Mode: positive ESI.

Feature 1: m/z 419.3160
85.101 [64%] = C6H13+
127.148 [10%] = C9H19+
149.023 [100%] = C8H5O3+
167.034 [12%] = C8H7O4+
275.164 [4%] = C17H23O3+
293.175 [12%] = C17H25O4+
-> Likely Diisononyl phthalate, CC(C)CCCCCCOC(=O)c1ccccc1C(=O)OCCCCCCC(C)C or a close isomer (C26H42O4, [M+H]+). Confidence 0.84. tR 46 s.
Ranked candidates for C26H42O4 [M+H]+: Diisononyl phthalate, CC(C)CCCCCCOC(=O)c1ccccc1C(=O)OCCCCCCC(C)C 0.36; Bis(3,5,5-trimethylhexyl) phthalate, CC(CCOC(=O)c1ccccc1C(=O)OCCC(C)CC(C)(C)C)CC(C)(C)C 0.08; something else 0.56

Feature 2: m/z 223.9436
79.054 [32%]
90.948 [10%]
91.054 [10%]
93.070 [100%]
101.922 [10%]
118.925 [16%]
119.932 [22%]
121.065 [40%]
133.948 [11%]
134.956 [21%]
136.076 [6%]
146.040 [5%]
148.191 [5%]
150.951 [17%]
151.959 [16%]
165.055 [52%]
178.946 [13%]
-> No annotation. tR 92 s.

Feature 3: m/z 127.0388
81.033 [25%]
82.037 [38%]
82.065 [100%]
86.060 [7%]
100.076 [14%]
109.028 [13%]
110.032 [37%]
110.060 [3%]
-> The ion is C6H7O3+. Some main peaks are unassigned, so the spectrum may be mixed. tR 43 s.

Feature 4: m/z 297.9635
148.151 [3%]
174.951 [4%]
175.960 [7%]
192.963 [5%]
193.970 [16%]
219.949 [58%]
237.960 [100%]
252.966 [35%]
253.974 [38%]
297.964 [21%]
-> Reads as inorganic or metal-containing ion. Confidence 0.65. tR 53 s.

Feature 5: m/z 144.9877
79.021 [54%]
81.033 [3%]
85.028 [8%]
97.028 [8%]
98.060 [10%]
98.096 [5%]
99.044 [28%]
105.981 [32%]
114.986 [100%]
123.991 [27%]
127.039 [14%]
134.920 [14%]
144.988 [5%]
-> Unknown. tR 97 s.

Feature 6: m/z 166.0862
103.054 [9%] = C8H7+ (loss of CH5NO2)
110.060 [3%]
120.081 [100%] = C8H10N+ (loss of CH2O2)
121.065 [3%]
138.055 [4%]
166.086 [4%] = C9H12NO2+ (precursor)
-> Likely Phenylalanine, NC(Cc1ccccc1)C(=O)O or a close isomer (C9H11NO2, [M+H]+). Class: Carboxylic acids and derivatives. Confidence 0.72. tR 96 s.
Ranked candidates for C9H11NO2 [M+H]+: Phenylalanine, NC(Cc1ccccc1)C(=O)O 0.46; something else 0.54

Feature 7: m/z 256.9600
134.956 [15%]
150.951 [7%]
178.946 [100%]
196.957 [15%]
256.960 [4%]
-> Reads as inorganic or metal-containing ion. Confidence 0.80. tR 104 s.

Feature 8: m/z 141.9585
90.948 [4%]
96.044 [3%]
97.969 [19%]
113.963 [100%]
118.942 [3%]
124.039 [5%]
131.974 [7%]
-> Reads as inorganic or metal-containing ion. Confidence 0.80. tR 45 s.

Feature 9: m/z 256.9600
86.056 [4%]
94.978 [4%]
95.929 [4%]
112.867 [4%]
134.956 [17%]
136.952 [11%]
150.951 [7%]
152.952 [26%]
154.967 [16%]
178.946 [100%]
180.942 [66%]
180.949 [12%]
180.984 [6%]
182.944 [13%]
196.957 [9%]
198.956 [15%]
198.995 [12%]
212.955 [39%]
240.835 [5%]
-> Reads as inorganic or metal-containing ion. Confidence 0.80. tR 57 s.

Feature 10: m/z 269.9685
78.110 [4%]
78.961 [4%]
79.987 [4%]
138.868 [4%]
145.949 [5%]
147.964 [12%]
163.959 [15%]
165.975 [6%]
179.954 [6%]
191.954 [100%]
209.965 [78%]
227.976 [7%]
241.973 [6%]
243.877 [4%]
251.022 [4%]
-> Reads as inorganic or metal-containing ion. Confidence 0.65. tR 53 s.

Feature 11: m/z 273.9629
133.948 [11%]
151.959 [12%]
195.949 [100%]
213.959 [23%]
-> Tentative composition C5H6FKN5OS2+. Confidence 0.55. tR 50 s.

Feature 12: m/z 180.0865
79.054 [7%]
81.033 [11%] = C5H5O+ (loss of CH9NO4)
85.028 [81%] = C4H5O2+ (loss of C2H9NO3)
93.070 [8%]
96.044 [7%] = C5H6NO+ (loss of CH8O4)
96.081 [6%]
97.028 [20%] = C5H5O2+ (loss of CH9NO3)
99.044 [13%] = C5H7O2+ (loss of CH7NO3)
106.065 [10%]
108.044 [18%] = C6H6NO+ (loss of H8O4)
109.028 [12%] = C6H5O2+ (loss of H9NO3)
110.060 [11%]
111.142 [6%]
120.044 [7%]
121.065 [100%]
124.075 [6%]
127.039 [32%] = C6H7O3+ (loss of 2 H2O + NH3)
134.060 [16%]
134.096 [10%]
152.070 [16%]
162.055 [9%]
162.091 [10%]
-> Likely formula C6H13NO5 ([M+H]+, ion C6H14NO5+). Confidence 0.73. tR 46 s.

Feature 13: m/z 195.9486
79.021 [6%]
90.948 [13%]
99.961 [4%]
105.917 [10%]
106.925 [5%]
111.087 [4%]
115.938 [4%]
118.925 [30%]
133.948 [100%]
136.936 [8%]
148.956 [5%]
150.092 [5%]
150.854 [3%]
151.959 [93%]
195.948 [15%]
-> Reads as inorganic or metal-containing ion. Confidence 0.80. tR 51 s.

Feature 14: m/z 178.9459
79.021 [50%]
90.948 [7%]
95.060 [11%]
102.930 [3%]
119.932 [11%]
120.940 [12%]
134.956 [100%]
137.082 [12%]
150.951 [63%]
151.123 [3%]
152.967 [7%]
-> Reads as inorganic or metal-containing ion. Confidence 0.80. tR 98 s.

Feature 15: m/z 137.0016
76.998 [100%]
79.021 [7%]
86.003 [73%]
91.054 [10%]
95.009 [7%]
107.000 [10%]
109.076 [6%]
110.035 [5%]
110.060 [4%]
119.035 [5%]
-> No confident match or formula. tR 83 s.

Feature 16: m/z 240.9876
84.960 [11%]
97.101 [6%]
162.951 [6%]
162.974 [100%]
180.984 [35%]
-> Reads as inorganic or metal-containing ion. Confidence 0.80. tR 71 s.

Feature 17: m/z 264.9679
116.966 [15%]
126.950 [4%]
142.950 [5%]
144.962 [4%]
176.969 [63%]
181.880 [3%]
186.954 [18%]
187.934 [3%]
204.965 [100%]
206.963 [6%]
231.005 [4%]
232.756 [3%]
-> Reads as inorganic or metal-containing ion. Confidence 0.80. tR 90 s.

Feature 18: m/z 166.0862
93.070 [3%]
103.054 [11%] = C8H7+ (loss of CH5NO2)
107.049 [4%]
108.044 [6%] = C6H6NO+ (loss of C3H6O)
110.060 [3%]
120.081 [100%] = C8H10N+ (loss of CH2O2)
121.065 [5%] = C8H9O+ (loss of CH3NO)
138.055 [5%] = C7H8NO2+ (loss of C2H4)
138.091 [3%]
142.967 [4%]
166.086 [4%] = C9H12NO2+ (precursor)
-> Tentatively Phenylalanine, NC(Cc1ccccc1)C(=O)O (C9H11NO2, [M+H]+). Confidence 0.67. tR 44 s.
Ranked candidates for C9H11NO2 [M+H]+: Phenylalanine, NC(Cc1ccccc1)C(=O)O 0.67; something else 0.33

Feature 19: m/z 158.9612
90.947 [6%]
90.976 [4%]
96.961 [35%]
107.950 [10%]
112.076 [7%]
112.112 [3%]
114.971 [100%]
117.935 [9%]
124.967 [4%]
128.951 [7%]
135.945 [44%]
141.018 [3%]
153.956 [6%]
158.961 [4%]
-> Reads as inorganic or metal-containing ion. Confidence 0.80. tR 41 s.

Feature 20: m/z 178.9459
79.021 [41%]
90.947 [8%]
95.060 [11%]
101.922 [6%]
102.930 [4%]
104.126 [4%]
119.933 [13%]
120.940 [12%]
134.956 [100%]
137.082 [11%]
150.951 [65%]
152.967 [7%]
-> Reads as inorganic or metal-containing ion. Confidence 0.80. tR 51 s.

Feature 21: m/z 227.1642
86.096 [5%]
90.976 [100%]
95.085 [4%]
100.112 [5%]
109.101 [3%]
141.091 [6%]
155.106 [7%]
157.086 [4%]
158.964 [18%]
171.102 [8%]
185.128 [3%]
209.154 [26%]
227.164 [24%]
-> Likely formula C13H22O3 ([M+H]+, ion C13H23O3+). Some main peaks are unassigned, so the spectrum may be mixed. tR 42 s.

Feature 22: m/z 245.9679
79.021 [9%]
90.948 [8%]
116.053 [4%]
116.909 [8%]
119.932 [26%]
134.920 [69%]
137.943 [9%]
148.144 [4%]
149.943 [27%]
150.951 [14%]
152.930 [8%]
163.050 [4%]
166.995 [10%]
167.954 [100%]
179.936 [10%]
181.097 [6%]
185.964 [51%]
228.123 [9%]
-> Reads as inorganic or metal-containing ion. Confidence 0.80. tR 58 s.

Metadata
Instrument: Orbitrap Fusion
Material: globomycin standard
Method: positive mode, Orbitrap Fusion
Run type: standard
Study: Globomycin standard mass spectrums positive and negative mode MS and MS/MS
MassIVE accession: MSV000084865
